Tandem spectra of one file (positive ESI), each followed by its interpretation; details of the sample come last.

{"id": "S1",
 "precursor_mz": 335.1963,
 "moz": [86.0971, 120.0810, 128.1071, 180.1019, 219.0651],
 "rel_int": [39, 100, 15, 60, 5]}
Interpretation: [M+H]+ of C18H26N2O4; a weak lead is COC(=O)C(Cc1ccccc1)NC(=O)C(CC(C)C)NC(C)=O or something close to it. Class: Carboxylic acids and derivatives. Collision energy 27.5.
Peak formulas, by exact mass: 86.0971 C5H12N+; 120.0810 C8H10N+; 128.1071 C7H14NO+; 180.1019 C10H14NO2+; 219.0651 C12H11O4+
Chance of each structure for C18H26N2O4 [M+H]+: COC(=O)C(Cc1ccccc1)NC(=O)C(CC(C)C)NC(C)=O 0.63; not listed 0.37

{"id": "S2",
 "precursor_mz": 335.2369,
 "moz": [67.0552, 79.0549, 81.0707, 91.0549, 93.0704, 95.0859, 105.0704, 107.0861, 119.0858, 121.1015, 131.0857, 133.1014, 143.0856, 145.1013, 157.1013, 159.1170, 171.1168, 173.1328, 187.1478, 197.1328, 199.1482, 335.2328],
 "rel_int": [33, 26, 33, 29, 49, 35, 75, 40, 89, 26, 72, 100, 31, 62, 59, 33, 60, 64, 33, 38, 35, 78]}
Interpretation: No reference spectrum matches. Ranked ion formulas (unconfirmed): C24H31O+ (92% of fragment height). Assuming C24H31O+: main product ions: 199.1482 C15H19+, 197.1328 C15H17+, 187.1478 C14H19+, 173.1328 C13H17+, 171.1168 C13H15+, 159.1170 C12H15+, 157.1013 C12H13+, 145.1013 C11H13+, 143.0856 C11H11+, 133.1014 C10H13+, 131.0857 C10H11+, 121.1015 C9H13+, 119.0858 C9H11+, 107.0861 C8H11+, 105.0704 C8H9+, 95.0859 C7H11+, 93.0704 C7H9+, 91.0549 C7H7+, 81.0707 C6H9+, 79.0549 C6H7+, 67.0552 C5H7+. Collision energy 27.5.

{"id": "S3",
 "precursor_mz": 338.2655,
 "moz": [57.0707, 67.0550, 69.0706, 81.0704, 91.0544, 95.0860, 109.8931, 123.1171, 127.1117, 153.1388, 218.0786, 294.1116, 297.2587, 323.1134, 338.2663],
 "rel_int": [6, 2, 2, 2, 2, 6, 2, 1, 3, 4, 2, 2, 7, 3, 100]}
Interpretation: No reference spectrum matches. No formula scored well. Small ions: 127.1117 C8H15O+, 123.1171 C9H15+, 95.0860 C7H11+, 91.0544 C7H7+, 81.0704 C6H9+. Collision energy 27.5.

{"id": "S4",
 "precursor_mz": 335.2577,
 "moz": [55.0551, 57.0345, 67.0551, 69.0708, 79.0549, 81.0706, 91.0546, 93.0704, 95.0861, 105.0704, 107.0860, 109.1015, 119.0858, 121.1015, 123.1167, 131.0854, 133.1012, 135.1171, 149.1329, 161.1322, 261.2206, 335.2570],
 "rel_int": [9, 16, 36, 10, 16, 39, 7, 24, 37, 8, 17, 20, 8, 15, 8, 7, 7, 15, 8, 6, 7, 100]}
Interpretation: Tentatively the lipid MG 18:3 (C21H36O4, [M+H-H2O]+). Collision energy 27.5.
Peak formulas, by exact mass: 55.0551 C4H7+; 57.0345 C3H5O+; 67.0551 C5H7+; 69.0708 C5H9+; 79.0549 C6H7+; 81.0706 C6H9+; 91.0546 C7H7+; 93.0704 C7H9+; 95.0861 C7H11+; 105.0704 C8H9+; 107.0860 C8H11+; 109.1015 C8H13+; 119.0858 C9H11+; 121.1015 C9H13+; 123.1167 C9H15+; 131.0854 C10H11+; 133.1012 C10H13+; 135.1171 C10H15+; 149.1329 C11H17+; 161.1322 C12H17+; 335.2570 precursor

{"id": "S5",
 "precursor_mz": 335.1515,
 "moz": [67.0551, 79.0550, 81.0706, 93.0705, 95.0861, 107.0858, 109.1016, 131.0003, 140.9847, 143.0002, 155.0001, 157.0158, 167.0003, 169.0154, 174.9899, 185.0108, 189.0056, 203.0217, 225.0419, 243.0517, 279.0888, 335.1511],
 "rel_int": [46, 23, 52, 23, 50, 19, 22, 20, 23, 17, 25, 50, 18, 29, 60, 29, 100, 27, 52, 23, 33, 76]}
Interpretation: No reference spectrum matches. No formula scored well. Precursor loses C4H8 to 279.0888. Small ions: 109.1016 C8H13+, 107.0858 C8H11+, 95.0861 C7H11+, 93.0705 C7H9+, 81.0706 C6H9+. Collision energy 27.5.

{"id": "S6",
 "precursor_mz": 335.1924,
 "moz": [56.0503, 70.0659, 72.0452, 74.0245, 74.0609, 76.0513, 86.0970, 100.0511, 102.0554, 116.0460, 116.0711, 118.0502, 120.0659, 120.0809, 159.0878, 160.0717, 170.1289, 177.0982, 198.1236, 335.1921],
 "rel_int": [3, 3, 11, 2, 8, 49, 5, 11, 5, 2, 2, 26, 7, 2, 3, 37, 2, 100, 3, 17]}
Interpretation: Tentative composition C13H27N4O6+. Collision energy 27.5.
Peak formulas, by exact mass: 72.0452 C3H6NO+; 74.0609 C3H8NO+; 86.0970 C5H12N+; 100.0511 C3H6N3O+; 102.0554 C4H8NO2+; 118.0502 C4H8NO3+; 120.0659 C4H10NO3+; 160.0717 C5H10N3O3+; 177.0982 C5H13N4O3+; 335.1921 precursor

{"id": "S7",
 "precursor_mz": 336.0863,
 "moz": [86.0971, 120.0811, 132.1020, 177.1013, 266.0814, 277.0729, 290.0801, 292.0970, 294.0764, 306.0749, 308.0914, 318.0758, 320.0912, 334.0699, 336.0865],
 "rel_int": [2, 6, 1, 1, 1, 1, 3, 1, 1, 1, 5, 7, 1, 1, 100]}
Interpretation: Likely formula C19H13NO5 ([M+H]+, ion C19H14NO5+). Collision energy 27.5.

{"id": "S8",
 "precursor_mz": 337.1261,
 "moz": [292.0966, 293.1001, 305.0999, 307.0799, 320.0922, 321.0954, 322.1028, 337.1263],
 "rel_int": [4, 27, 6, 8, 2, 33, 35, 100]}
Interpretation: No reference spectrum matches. Ranked ion formulas (unconfirmed): C15H22NaO7+ (78% of fragment height); C21H21O2S+ (76% of fragment height). Precursor loses CH4O to 305.0999. Collision energy 27.5.

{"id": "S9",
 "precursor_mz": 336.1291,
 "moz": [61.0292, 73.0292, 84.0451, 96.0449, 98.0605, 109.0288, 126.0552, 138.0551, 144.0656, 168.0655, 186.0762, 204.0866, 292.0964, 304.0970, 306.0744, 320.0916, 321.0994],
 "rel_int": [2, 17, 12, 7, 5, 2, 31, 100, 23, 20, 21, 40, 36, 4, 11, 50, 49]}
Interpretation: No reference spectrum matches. No formula scored well. Precursor loses C5H8O4 to 204.0866. Small ions: 168.0655 C8H10NO3+, 144.0656 C6H10NO3+, 138.0551 C7H8NO2+, 126.0552 C6H8NO2+, 96.0449 C5H6NO+, 84.0451 C4H6NO+. Collision energy 27.5.

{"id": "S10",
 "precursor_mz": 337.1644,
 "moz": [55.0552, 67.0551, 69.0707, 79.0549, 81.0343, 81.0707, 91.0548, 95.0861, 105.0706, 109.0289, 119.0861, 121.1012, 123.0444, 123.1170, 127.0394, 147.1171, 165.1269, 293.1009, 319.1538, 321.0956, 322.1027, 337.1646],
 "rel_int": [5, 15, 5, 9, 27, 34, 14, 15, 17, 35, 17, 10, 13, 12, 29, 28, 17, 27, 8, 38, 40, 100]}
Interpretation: Ion formula C18H25O6+; adduct and structure open. Collision energy 27.5.
Peak formulas, by exact mass: 55.0552 C4H7+; 67.0551 C5H7+; 69.0707 C5H9+; 79.0549 C6H7+; 81.0343 C5H5O+; 81.0707 C6H9+; 91.0548 C7H7+; 95.0861 C7H11+; 105.0706 C8H9+; 109.0289 C6H5O2+; 119.0861 C9H11+; 121.1012 C9H13+; 123.0444 C7H7O2+; 123.1170 C9H15+; 127.0394 C6H7O3+; 147.1171 C11H15+; 165.1269 C11H17O+; 319.1538 C18H23O5+ loss of H2O; 337.1646 precursor

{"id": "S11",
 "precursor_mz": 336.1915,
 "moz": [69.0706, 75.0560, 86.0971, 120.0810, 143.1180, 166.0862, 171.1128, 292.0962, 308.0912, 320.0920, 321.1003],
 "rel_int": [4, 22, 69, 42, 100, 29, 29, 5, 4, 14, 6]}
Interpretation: [M+H]+ of C17H25N3O4; a weak lead is Gly-Leu-Phe, CC(C)CC(NC(=O)CN)C(=O)NC(Cc1ccccc1)C(=O)O or something close to it. Collision energy 27.5.
Peak formulas, by exact mass: 75.0560 C2H7N2O+; 86.0971 C5H12N+; 120.0810 C8H10N+; 143.1180 C7H15N2O+; 166.0862 C9H12NO2+; 171.1128 C8H15N2O2+
Chance of each structure for C17H25N3O4 [M+H]+: Gly-Ile-Phe, CCC(C)C(NC(=O)CN)C(=O)NC(Cc1ccccc1)C(=O)O 0.22; Gly-Leu-Phe, CC(C)CC(NC(=O)CN)C(=O)NC(Cc1ccccc1)C(=O)O 0.19; not listed 0.59

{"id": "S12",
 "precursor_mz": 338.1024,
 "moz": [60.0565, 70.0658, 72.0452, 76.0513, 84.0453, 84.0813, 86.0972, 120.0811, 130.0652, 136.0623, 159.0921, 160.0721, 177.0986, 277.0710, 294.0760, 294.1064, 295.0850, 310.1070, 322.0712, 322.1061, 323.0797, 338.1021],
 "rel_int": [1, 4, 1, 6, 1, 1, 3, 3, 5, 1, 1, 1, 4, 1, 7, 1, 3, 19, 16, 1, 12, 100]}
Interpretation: Likely formula C19H15NO5 ([M+H]+, ion C19H16NO5+). Collision energy 27.5.
Peak formulas, by exact mass: 70.0658 C4H8N+; 72.0452 C3H6NO+; 84.0453 C4H6NO+; 120.0811 C8H10N+; 130.0652 C9H8N+; 294.0760 C17H12NO4+ loss of C2H4O; 295.0850 C17H13NO4+•; 310.1070 C18H16NO4+ loss of CO; 322.0712 C18H12NO5+ loss of CH4; 323.0797 C18H13NO5+•; 338.1021 precursor

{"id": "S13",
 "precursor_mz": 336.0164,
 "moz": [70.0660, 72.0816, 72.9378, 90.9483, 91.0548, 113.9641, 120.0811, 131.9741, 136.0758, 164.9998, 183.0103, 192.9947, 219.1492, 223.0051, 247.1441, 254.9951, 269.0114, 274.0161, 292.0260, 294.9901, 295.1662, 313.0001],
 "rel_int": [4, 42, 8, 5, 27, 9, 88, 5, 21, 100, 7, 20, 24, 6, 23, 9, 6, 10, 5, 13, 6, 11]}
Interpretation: Tentative composition C12H13NNaO5P2+. Collision energy 27.5.
Peak formulas, by exact mass: 70.0660 C4H8N+; 72.0816 C4H10N+; 91.0548 C7H7+; 120.0811 C8H10N+; 136.0758 C8H10NO+; 254.9951 C8H10NaO4P2+ loss of C4H3NO; 269.0114 C9H12NaO4P2+ loss of C3HNO; 292.0260 C11H13NNaO3P2+ loss of CO2; 294.9901 C10H10NaO5P2+ loss of C2H3N

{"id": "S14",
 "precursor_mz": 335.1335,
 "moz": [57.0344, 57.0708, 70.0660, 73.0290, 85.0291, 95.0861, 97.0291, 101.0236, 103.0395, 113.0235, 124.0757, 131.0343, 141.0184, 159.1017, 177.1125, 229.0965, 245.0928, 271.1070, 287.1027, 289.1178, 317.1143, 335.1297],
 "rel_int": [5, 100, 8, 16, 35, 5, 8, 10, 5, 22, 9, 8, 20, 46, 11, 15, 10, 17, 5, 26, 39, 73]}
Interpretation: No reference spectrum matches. No formula scored well. Precursor loses C6H8O6 to 159.1017. Small ions: 159.1017 C8H15O3+, 141.0184 C6H5O4+, 131.0343 C5H7O4+, 124.0757 C7H10NO+, 113.0235 C5H5O3+, 101.0236 C4H5O3+, 97.0291 C5H5O2+, 85.0291 C4H5O2+, 73.0290 C3H5O2+. Collision energy 27.5.

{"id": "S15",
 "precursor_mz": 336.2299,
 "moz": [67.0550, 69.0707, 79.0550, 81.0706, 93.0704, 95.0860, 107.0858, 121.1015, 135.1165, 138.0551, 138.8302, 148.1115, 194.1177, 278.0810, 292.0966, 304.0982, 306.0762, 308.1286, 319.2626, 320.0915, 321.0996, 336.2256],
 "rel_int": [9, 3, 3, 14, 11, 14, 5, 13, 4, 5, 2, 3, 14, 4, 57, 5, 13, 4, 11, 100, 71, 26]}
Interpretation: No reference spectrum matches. No formula scored well. Small ions: 138.0551 C7H8NO2+, 121.1015 C9H13+, 95.0860 C7H11+, 93.0704 C7H9+, 81.0706 C6H9+. Collision energy 27.5.

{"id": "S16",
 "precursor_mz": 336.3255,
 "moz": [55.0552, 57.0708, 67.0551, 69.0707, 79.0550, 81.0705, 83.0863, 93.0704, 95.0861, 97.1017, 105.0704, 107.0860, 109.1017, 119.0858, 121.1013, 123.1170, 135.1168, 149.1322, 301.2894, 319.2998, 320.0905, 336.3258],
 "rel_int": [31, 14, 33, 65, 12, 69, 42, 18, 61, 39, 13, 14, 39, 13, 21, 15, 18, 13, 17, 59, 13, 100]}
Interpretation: Tentatively the lipid FA 22:2 amide (C22H41NO, [M+H]+). Collision energy 27.5.
Peak formulas, by exact mass: 55.0552 C4H7+; 57.0708 C4H9+; 67.0551 C5H7+; 69.0707 C5H9+; 79.0550 C6H7+; 81.0705 C6H9+; 83.0863 C6H11+; 93.0704 C7H9+; 95.0861 C7H11+; 97.1017 C7H13+; 105.0704 C8H9+; 107.0860 C8H11+; 109.1017 C8H13+; 119.0858 C9H11+; 121.1013 C9H13+; 123.1170 C9H15+; 135.1168 C10H15+; 149.1322 C11H17+; 301.2894 C22H37+ loss of H2O + NH3; 319.2998 C22H39O+ loss of NH3; 336.3258 precursor

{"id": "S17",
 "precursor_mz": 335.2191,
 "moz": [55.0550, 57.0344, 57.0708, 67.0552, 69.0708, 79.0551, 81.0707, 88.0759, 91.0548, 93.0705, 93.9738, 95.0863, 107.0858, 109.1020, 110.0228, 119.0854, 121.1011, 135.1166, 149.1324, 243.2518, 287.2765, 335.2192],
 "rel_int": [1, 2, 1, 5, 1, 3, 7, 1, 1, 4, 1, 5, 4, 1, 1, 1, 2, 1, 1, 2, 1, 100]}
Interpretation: Likely formula C18H32O4 ([M+Na]+, ion C18H32NaO4+). Collision energy 27.5.
Peak formulas, by exact mass: 55.0550 C4H7+; 57.0344 C3H5O+; 57.0708 C4H9+; 67.0552 C5H7+; 69.0708 C5H9+; 79.0551 C6H7+; 81.0707 C6H9+; 91.0548 C7H7+; 93.0705 C7H9+; 95.0863 C7H11+; 107.0858 C8H11+; 109.1020 C8H13+; 119.0854 C9H11+; 121.1011 C9H13+; 135.1166 C10H15+; 149.1324 C11H17+; 335.2192 precursor

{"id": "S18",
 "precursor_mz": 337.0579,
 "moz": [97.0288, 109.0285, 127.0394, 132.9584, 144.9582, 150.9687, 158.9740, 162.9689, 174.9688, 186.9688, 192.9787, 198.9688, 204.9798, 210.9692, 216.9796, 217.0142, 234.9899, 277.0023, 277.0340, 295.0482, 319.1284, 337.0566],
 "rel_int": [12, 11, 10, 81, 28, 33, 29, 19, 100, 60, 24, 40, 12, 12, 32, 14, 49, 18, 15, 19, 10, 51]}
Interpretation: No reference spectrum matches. Ranked ion formulas (unconfirmed): C10H20NaO7P2+ (79% of fragment height). If right, neutral C10H20O7P2, [M+Na]+. Assuming C10H20NaO7P2+: peaks explained: 295.0482 C8H18NaO6P2+, 234.9899 C5H10NaO5P2+, 216.9796 C5H8NaO4P2+, 204.9798 C4H8NaO4P2+, 192.9787 C3H8NaO4P2+, 186.9688 C4H6NaO3P2+, 174.9688 C3H6NaO3P2+, 162.9689 C2H6NaO3P2+, 150.9687 CH6NaO3P2+, 127.0394 C6H7O3+, 109.0285 C6H5O2+, 97.0288 C5H5O2+. Precursor loses C2H2O to 295.0482. Collision energy 27.5.

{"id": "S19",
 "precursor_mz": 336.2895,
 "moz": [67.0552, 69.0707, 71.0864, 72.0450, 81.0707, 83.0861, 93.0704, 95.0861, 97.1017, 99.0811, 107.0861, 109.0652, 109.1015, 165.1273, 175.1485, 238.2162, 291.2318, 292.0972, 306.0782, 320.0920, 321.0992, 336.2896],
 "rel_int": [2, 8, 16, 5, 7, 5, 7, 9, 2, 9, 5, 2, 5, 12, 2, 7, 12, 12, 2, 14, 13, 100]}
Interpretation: Tentative composition C21H38NO2+. The call may need more than this one scan. Collision energy 27.5.
Peak formulas, by exact mass: 67.0552 C5H7+; 69.0707 C5H9+; 71.0864 C5H11+; 72.0450 C3H6NO+; 81.0707 C6H9+; 83.0861 C6H11+; 93.0704 C7H9+; 95.0861 C7H11+; 97.1017 C7H13+; 99.0811 C6H11O+; 107.0861 C8H11+; 109.0652 C7H9O+; 109.1015 C8H13+; 165.1273 C11H17O+; 175.1485 C13H19+; 238.2162 C15H28NO+ loss of C6H10O; 291.2318 C19H31O2+ loss of C2H7N; 336.2896 precursor

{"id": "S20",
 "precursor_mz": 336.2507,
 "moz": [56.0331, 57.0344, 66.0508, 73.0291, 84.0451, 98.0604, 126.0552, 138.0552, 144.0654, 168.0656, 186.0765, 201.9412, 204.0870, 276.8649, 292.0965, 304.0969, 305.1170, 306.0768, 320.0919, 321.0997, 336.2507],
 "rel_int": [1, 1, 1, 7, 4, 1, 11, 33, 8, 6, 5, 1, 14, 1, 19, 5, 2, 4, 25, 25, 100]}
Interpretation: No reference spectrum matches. No formula scored well. Small ions: 144.0654 C6H10NO3+, 126.0552 C6H8NO2+, 84.0451 C4H6NO+, 73.0291 C3H5O2+. Collision energy 27.5.

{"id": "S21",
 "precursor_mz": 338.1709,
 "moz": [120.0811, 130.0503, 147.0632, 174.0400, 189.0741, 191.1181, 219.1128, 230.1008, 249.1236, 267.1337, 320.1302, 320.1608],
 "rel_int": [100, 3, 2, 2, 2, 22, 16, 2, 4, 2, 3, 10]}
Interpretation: [M+H]+ of C16H23N3O5; a weak lead is Ala-Phe-Thr, CC(N)C(=O)NC(Cc1ccccc1)C(=O)NC(C(=O)O)C(C)O or something close to it. Collision energy 27.5.
Peak formulas, by exact mass: 120.0811 C8H10N+; 191.1181 C11H15N2O+; 219.1128 C12H15N2O2+; 320.1608 C16H22N3O4+ loss of H2O
Chance of each structure for C16H23N3O5 [M+H]+: Ala-Phe-Thr, CC(N)C(=O)NC(Cc1ccccc1)C(=O)NC(C(=O)O)C(C)O 0.15; not listed 0.85

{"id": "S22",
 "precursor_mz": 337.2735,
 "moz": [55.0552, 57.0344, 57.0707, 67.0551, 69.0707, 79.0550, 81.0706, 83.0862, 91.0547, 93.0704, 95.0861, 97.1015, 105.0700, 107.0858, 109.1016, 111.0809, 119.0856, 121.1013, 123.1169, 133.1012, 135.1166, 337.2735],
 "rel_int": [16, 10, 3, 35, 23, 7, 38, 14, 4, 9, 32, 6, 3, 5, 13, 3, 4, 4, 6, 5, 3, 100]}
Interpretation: Probably MG 18:2, C21H38O4, as [M+H-H2O]+. Collision energy 27.5.
Peak formulas, by exact mass: 55.0552 C4H7+; 57.0344 C3H5O+; 57.0707 C4H9+; 67.0551 C5H7+; 69.0707 C5H9+; 79.0550 C6H7+; 81.0706 C6H9+; 83.0862 C6H11+; 91.0547 C7H7+; 93.0704 C7H9+; 95.0861 C7H11+; 97.1015 C7H13+; 105.0700 C8H9+; 107.0858 C8H11+; 109.1016 C8H13+; 111.0809 C7H11O+; 119.0856 C9H11+; 121.1013 C9H13+; 123.1169 C9H15+; 133.1012 C10H13+; 135.1166 C10H15+; 337.2735 precursor

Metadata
Organism listed for the study: Astragalus membranaceus
Acquired on: Q Exactive
Title: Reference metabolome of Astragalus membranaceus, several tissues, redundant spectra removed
